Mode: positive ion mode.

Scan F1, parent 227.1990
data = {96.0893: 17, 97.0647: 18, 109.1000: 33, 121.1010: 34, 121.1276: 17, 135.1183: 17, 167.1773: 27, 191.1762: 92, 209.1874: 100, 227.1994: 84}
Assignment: Likely formula C14H26O2 ([M+H]+, ion C14H27O2+). tR 391 s.

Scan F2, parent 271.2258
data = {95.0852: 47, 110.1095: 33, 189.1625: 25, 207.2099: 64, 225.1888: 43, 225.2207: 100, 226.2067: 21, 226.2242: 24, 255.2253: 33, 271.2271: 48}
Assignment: Composition C16H31O3+; not identified further. tR 391 s.

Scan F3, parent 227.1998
data = {95.0855: (12, "C7H11+"), 135.1166: 12, 139.1126: 11, 153.1261: (9, "C10H17O+"), 171.1375: (9, "C10H19O2+"), 191.1782: (70, "C14H23+"), 192.1807: 9, 209.1891: (100, "C14H25O+"), 210.1918: 14, 227.1996: (69, "precursor")}
Assignment: Tentatively delta-Tetradecalactone, CCCCCCCCCC1CCCC(=O)O1 or a related isomer (C14H26O2, [M+H]+). Class: Lactones. tR 392 s.
Candidates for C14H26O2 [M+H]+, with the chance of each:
delta-Tetradecalactone, CCCCCCCCCC1CCCC(=O)O1, p=20%
gamma-Tetradecalactone, CCCCCCCCCCC1CCC(=O)O1, p=7%
8-heptyloxocan-2-one, CCCCCCCC1CCCCCC(=O)O1, p=4%
not listed, p=69%

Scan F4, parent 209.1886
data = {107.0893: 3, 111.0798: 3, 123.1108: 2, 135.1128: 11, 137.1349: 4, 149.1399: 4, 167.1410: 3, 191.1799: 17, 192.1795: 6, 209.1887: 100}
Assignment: Tentative composition C14H25O+. tR 392 s.

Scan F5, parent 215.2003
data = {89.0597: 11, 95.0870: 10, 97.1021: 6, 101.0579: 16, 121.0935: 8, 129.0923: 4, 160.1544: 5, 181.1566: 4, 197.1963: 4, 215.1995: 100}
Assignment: Likely formula C13H26O2 ([M+H]+, ion C13H27O2+). tR 393 s.

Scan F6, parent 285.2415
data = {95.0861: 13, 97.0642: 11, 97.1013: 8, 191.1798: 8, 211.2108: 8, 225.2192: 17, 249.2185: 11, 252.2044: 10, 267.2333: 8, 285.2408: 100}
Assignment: Composition C17H33O3+; not identified further. tR 393 s.

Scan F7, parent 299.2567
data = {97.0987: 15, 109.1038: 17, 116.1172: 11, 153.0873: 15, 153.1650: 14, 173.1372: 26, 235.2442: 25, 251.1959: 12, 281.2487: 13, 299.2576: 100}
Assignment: Tentative composition C18H35O3+. tR 395 s.

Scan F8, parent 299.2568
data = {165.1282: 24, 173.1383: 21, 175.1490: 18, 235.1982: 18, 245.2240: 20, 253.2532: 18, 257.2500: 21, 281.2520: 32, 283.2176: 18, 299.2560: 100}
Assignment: Tentative composition C18H35O3+. tR 396 s.

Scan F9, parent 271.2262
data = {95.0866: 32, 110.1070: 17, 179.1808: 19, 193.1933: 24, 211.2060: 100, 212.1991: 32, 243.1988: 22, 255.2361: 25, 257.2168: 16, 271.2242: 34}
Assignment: Likely formula C16H30O3 ([M+H]+, ion C16H31O3+). tR 397 s.

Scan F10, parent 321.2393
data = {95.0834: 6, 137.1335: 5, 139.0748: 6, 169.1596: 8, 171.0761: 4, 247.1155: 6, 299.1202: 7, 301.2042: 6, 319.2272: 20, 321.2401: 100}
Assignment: Tentative composition C20H33O3+. A better scan would help confirm this. tR 397 s.

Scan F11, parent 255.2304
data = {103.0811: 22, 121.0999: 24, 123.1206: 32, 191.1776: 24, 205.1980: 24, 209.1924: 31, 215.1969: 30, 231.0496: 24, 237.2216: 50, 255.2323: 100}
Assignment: Tentative composition C16H31O2+. Much of the strong signal is not assigned to this ion. tR 397 s.

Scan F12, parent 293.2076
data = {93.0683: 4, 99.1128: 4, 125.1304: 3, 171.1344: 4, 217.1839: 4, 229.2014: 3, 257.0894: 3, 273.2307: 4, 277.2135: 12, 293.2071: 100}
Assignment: Composition C16H30NaO3+; not identified further. This ion alone may not settle the call. tR 398 s.

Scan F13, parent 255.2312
data = {95.0884: 23, 109.1024: 19, 153.1238: 20, 191.1802: (26, "C14H23+"), 195.2102: (20, "C14H27+"), 209.1852: 21, 215.1991: (100, "C13H27O2+"), 237.2206: (64, "C16H29O+"), 238.2224: 29, 255.2287: (23, "precursor")}
Assignment: A weak lead: FA 16:1, C16H30O2, [M+H]+. tR 398 s.

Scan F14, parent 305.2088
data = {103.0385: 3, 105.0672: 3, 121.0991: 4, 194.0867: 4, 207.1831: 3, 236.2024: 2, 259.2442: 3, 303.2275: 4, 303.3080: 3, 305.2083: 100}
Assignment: Tentative composition C19H29O3+. A better scan would help confirm this. tR 398 s.

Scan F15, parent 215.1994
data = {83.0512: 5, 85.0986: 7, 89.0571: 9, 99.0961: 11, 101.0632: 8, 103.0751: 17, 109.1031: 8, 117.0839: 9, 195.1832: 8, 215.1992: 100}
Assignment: Likely formula C13H26O2 ([M+H]+, ion C13H27O2+). tR 399 s.

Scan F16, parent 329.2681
data = {121.1037: 15, 123.1158: (9, "C9H15+"), 135.1180: 10, 219.2127: 53, 220.2169: 15, 237.2201: (100, "C16H29O+"), 255.2325: (14, "C16H31O2+"), 311.2564: (38, "C19H35O3+"), 312.2617: 11, 329.2707: (28, "precursor")}
Assignment: Likely formula C19H36O4 ([M+H]+, ion C19H37O4+). A better scan would help confirm this. tR 403 s.

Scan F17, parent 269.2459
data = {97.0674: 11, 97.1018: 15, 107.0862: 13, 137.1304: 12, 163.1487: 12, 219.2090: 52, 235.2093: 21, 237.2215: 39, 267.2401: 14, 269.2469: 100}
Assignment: Likely the lipid FA 16:1 methyl ester (C17H32O2, [M+H]+). tR 404 s.

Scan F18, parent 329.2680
data = {95.0851: (11, "C7H11+"), 121.0993: 16, 135.1149: 11, 219.2106: (48, "C16H27+"), 220.2159: 12, 237.2201: (100, "C16H29O+"), 238.2198: 14, 255.2296: (18, "C16H31O2+"), 311.2570: (45, "C19H35O3+"), 329.2671: (23, "precursor")}
Assignment: Likely the lipid MG 16:1 (C19H36O4, [M+H]+). tR 405 s.

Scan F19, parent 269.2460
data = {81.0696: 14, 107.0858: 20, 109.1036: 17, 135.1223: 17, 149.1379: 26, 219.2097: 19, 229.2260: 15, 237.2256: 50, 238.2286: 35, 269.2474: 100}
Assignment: Tentative composition C17H33O2+. tR 405 s.

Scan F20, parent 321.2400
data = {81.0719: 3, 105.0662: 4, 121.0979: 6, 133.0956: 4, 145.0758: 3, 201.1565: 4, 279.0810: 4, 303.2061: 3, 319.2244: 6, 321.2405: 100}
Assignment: Tentative composition C20H33O3+. A better scan would help confirm this. tR 405 s.

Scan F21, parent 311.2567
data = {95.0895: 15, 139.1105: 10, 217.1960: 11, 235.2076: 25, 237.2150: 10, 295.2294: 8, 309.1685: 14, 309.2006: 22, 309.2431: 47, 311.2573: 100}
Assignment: Likely formula C19H34O3 ([M+H]+, ion C19H35O3+). tR 405 s.

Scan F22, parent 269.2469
data = {95.0853: (20, "C7H11+"), 121.1017: (16, "C9H13+"), 149.1333: 14, 185.1519: (15, "C11H21O2+"), 211.2074: 20, 219.2092: (38, "C16H27+"), 220.2144: 14, 229.2185: 21, 237.2197: (73, "C16H29O+"), 269.2467: (100, "precursor")}
Assignment: Likely formula C17H32O2 ([M+H]+, ion C17H33O2+). Class: Fatty Acyls. tR 408 s.

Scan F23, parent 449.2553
data = {369.2974: (100, "C20H42NaO4+"), 370.3029: 14, 449.2542: (12, "precursor")}
Assignment: [M+Na]+ of C20H42O7S; probably 2-[2-(2-tetradecoxyethoxy)ethoxy]ethyl hydrogen sulfate, CCCCCCCCCCCCCCOCCOCCOCCOS(=O)(=O)O or a near isomer. Class: Organic sulfuric acids and derivatives. tR 408 s.
Candidates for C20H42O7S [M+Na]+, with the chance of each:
2-[2-(2-tetradecoxyethoxy)ethoxy]ethyl hydrogen sulfate, CCCCCCCCCCCCCCOCCOCCOCCOS(=O)(=O)O, p=79%
not listed, p=21%

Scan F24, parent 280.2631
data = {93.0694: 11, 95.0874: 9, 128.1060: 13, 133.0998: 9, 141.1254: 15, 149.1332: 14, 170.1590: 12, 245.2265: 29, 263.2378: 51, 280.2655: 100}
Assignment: Neutral losses: H2O + NH3 to 245.2265. Tentative formulas, best first: C18H34NO+ 0.89. The first would be C18H33NO as [M+H]+. Assuming C18H34NO+: assigned ions: 263.2378 C18H31O+, 245.2265 C18H29+, 149.1332 C11H17+, 133.0998 C10H13+, 128.1060 C7H14NO+, 93.0694 C7H9+. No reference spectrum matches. tR 408 s.

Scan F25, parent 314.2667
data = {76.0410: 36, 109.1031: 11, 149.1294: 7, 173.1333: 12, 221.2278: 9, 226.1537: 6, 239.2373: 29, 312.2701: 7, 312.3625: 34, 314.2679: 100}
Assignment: Tentative composition C18H36NO3+. tR 409 s.

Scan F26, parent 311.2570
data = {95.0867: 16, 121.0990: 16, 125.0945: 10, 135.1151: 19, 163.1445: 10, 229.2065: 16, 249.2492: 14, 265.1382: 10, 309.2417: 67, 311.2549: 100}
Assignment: Likely formula C19H34O3 ([M+H]+, ion C19H35O3+). tR 409 s.

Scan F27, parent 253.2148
data = {97.1025: 13, 111.1169: (16, "C8H15+"), 125.1294: 21, 135.1164: (17, "C10H15+"), 179.1440: 11, 191.1816: 13, 197.1564: 14, 217.1924: 40, 235.2041: (100, "C16H27O+"), 253.2150: (75, "precursor")}
Assignment: Likely formula C16H28O2 ([M+H]+, ion C16H29O2+). A better scan would help confirm this. tR 409 s.

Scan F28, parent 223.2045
data = {97.1047: 8, 109.1000: (5, "C8H13+"), 151.1531: 10, 178.1178: 3, 181.0318: 8, 205.1951: (49, "C15H25+"), 207.2029: 6, 223.2050: (100, "precursor")}
Assignment: [M+H]+ of C15H26O; best candidate, uncertain: Guaiol(-), CC1CCC(C(C)(C)O)CC2=C1CCC2C. tR 410 s.
Candidates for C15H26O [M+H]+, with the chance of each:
Guaiol(-), CC1CCC(C(C)(C)O)CC2=C1CCC2C, p=61%
1,2,3,6-tetramethyltricyclo[5.3.1.03,8]undecan-2-ol, CC1CCC2(C)C3CCC(C)(CC13)C2(C)O, p=7%
4-tert-butyl-2-prop-2-enyl-8-oxabicyclo[5.2.0]nonane, C=CCC1CC(C(C)(C)C)CCC2OCC12, p=4%
not listed, p=28%

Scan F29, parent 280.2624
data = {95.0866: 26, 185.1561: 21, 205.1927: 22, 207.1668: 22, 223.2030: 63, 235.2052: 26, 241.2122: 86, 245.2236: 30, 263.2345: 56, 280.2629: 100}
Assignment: Tentative composition C18H34NO+. tR 410 s.

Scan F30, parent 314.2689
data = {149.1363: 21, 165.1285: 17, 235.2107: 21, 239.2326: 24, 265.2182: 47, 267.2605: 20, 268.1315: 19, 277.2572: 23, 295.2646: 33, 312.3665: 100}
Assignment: Tentative composition C18H36NO3+. Much of the strong signal is not assigned to this ion. tR 411 s.

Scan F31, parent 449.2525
data = {87.0456: 6, 170.1193: 7, 177.1134: 6, 227.1973: 7, 255.2321: (9, "C16H31O2+"), 293.2239: (6, "C17H34NaS+"), 369.2959: (100, "C20H42NaO4+"), 370.3046: 22, 447.3246: 7, 449.2567: (17, "precursor")}
Assignment: [M+Na]+ of C20H42O7S; probably 2-[2-(2-tetradecoxyethoxy)ethoxy]ethyl hydrogen sulfate, CCCCCCCCCCCCCCOCCOCCOCCOS(=O)(=O)O or a near isomer. Class: Organic sulfuric acids and derivatives. A better scan would help confirm this. tR 411 s.
Candidates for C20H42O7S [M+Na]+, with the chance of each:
2-[2-(2-tetradecoxyethoxy)ethoxy]ethyl hydrogen sulfate, CCCCCCCCCCCCCCOCCOCCOCCOS(=O)(=O)O, p=74%
not listed, p=26%

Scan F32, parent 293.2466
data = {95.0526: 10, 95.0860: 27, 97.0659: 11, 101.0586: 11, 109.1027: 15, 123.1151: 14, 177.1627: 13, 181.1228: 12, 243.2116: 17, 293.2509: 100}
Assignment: Small ions: 95.0860 C7H11+. No confident formula. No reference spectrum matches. tR 412 s.

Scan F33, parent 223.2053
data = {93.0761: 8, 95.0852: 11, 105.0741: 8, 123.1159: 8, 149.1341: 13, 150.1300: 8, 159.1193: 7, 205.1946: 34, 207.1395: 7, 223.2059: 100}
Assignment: Likely formula C15H26O ([M+H]+, ion C15H27O+). tR 412 s.

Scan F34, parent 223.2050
data = {81.0667: 8, 95.0843: (12, "C7H11+"), 99.0825: 6, 107.0849: (20, "C8H11+"), 121.1025: 6, 123.1160: (11, "C9H15+"), 200.9719: 6, 205.1951: (39, "C15H25+"), 206.1963: 11, 223.2055: (100, "precursor")}
Assignment: Likely formula C15H26O ([M+H]+, ion C15H27O+). tR 413 s.
Candidates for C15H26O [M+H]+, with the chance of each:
Bisabolol, CC(C)=CCCC(C)(O)C1CC=C(C)CC1, p=34%
b-Eudesmol, C=C1CCCC2(C)CCC(C(C)(C)O)CC12, p=5%
not listed, p=61%

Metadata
Sample origin: Homo sapiens
Instrument: maXis
Preparation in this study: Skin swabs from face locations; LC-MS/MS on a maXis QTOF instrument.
Sample: material: facial skin swab; time: day 14, 4 hours after use; treatment: Colgate facial cleanser
Dataset: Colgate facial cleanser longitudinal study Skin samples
Keywords: Facial cleanser, skin, temporal
Repository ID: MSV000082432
